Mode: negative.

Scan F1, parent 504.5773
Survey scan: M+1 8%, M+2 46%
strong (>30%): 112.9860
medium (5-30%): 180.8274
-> Likely inorganic or metal-containing ion. This scan alone may not settle the call. Observed at 5.3 min.

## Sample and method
Sample origin: Asparagopsis taxiformis
Acquired on: Bruker timsTOF
Preparation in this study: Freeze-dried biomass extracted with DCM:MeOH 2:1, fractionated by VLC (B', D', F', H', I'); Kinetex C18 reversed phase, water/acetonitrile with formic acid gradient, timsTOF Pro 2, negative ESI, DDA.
This injection: material: gametophyte thalli; sampling year: 2021; time: Fall; sample source: sample; chromatography: Reversed phase; Phenomenex Kinetex C18 (50 x 2.1mm,1.7um)
Dataset: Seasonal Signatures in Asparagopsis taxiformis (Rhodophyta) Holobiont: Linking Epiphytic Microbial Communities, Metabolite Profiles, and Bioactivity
